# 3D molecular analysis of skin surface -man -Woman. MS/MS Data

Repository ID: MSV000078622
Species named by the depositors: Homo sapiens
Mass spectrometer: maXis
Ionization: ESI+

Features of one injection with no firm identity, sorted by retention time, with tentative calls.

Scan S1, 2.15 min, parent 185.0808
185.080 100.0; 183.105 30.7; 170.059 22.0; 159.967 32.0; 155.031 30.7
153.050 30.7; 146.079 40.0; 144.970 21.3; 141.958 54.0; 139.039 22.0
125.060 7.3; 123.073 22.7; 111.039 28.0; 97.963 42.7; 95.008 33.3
Tentative composition C9H13O4+. This scan alone may not settle the call. Some main peaks are unassigned, so the spectrum may be mixed.

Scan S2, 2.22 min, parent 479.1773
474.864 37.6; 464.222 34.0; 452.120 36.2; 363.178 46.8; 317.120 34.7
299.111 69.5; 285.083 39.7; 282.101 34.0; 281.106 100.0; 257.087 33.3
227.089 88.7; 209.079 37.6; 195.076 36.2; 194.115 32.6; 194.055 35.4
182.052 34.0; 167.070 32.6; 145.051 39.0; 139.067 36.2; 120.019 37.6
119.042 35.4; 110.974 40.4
Tentative composition C20H31O13+. This scan alone may not settle the call.

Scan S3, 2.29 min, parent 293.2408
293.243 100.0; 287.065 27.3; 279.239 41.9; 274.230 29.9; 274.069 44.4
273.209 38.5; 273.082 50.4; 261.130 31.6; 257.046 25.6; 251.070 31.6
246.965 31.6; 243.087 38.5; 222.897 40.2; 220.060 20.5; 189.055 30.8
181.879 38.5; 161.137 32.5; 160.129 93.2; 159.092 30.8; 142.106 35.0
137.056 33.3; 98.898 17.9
Tentative composition C14H33N2O4+. This scan alone may not settle the call. Some main peaks are unassigned, so the spectrum may be mixed.

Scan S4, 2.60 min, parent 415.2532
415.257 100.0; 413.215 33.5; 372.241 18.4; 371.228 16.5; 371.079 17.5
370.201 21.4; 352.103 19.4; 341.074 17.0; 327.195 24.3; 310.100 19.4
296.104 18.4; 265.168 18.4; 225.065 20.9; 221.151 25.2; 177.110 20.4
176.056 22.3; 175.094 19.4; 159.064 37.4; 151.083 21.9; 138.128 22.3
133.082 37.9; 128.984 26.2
Tentative composition C18H39O10+. This scan alone may not settle the call. Some main peaks are unassigned, so the spectrum may be mixed.

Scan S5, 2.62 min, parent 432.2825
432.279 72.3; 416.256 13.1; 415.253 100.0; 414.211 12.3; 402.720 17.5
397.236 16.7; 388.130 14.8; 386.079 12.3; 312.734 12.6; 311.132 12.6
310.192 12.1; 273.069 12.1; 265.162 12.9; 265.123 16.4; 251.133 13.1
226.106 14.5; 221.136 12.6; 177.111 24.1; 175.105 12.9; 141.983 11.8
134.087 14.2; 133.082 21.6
Tentative composition C18H42NO10+. Another ion of the same compound would help confirm this. Some main peaks are unassigned, so the spectrum may be mixed.

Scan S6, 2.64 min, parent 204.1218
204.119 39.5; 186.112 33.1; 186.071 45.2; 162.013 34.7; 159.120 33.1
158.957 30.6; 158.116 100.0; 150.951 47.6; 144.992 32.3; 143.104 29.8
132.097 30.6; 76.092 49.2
Tentative composition C9H18NO4+. This scan alone may not settle the call. Some main peaks are unassigned, so the spectrum may be mixed.

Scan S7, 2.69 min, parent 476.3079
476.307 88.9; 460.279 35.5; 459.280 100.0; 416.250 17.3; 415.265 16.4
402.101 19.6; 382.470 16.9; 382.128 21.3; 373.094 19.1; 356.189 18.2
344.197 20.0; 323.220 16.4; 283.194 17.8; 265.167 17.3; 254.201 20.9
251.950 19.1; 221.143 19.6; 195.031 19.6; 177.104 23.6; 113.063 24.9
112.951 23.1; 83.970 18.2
Tentative composition C20H46NO11+. Another ion of the same compound would help confirm this. Some main peaks are unassigned, so the spectrum may be mixed.

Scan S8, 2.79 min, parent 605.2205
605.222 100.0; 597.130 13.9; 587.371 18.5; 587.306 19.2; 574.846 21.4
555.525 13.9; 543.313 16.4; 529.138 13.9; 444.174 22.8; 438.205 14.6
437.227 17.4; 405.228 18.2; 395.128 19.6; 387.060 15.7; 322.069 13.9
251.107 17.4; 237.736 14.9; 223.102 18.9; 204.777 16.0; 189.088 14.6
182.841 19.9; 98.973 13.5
The ion is C28H38NaO13+. Another ion of the same compound would help confirm this.

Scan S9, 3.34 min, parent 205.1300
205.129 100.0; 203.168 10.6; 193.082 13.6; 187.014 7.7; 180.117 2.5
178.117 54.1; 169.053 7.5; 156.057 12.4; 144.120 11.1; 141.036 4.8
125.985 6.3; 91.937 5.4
Tentative composition C10H18N2NaO+. Another ion of the same compound would help confirm this.

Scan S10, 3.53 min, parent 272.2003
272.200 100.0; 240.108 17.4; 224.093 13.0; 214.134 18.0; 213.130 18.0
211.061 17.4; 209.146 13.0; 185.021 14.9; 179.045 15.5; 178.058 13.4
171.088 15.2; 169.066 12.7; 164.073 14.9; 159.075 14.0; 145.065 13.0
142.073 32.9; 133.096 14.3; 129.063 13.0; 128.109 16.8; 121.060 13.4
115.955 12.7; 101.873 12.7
Tentative composition C18H26NO+. This scan alone may not settle the call. Some main peaks are unassigned, so the spectrum may be mixed.

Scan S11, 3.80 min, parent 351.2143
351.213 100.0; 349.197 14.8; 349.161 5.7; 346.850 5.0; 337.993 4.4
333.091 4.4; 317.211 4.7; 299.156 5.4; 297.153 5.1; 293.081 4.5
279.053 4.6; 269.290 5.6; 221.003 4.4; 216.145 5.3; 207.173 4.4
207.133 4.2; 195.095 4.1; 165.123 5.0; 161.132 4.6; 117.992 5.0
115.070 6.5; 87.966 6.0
Tentative composition C18H32NaO5+. This spectrum alone may not be enough to confirm it.

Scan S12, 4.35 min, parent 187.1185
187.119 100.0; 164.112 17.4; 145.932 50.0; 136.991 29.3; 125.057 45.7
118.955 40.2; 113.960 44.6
Tentative composition C10H16N2Na+. Another ion of the same compound would help confirm this. Some main peaks are unassigned, so the spectrum may be mixed.

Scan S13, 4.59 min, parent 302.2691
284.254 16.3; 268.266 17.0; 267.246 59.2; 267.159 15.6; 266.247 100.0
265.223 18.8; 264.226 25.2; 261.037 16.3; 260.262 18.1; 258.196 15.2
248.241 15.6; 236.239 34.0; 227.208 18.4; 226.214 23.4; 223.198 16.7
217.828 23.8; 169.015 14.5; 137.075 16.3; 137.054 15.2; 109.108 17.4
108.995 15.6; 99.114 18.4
Tentative composition C17H36NO3+. Some main peaks are unassigned, so the spectrum may be mixed.

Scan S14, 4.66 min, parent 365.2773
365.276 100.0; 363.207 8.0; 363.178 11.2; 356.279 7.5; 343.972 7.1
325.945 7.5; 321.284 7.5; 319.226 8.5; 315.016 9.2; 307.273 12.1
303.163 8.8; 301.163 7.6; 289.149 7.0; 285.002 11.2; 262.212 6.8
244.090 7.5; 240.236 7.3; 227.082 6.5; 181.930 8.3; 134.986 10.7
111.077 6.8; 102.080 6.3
Tentative composition C19H38N2NaO3+. This scan alone may not settle the call.

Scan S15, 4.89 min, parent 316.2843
316.281 11.2; 298.271 20.7 [C18H36NO2+ (loss of H2O)]; 283.764 10.9; 282.281 14.3; 282.240 13.6 [C17H32NO2+ (loss of CH6O)]
281.258 22.4; 280.263 100.0 [C18H34NO+ (loss of 2 H2O)]; 275.726 12.1; 271.083 12.6; 257.090 10.7
250.254 24.8 [C17H32N+ (loss of CH6O3)]; 248.246 10.0; 231.085 13.1; 214.222 12.6; 214.163 10.7
186.973 11.7; 164.985 9.8; 143.178 12.6 [C10H23+ (loss of C8H15NO3)]; 123.111 9.8; 117.068 11.2
106.069 13.8; 94.064 12.6 [C6H8N+]
Tentative composition C18H38NO3+. Confidence 0.87.
Possible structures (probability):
  FA 18:1+1O, CCCCCCCCC1OC1CCCCCCCC(=O)O as [M+NH4]+: 25%
  Prosopine, CC(O)CCCCCCCCCCC1CCC(O)C(CO)N1 as [M+H]+: 12%
  none of these: 63%
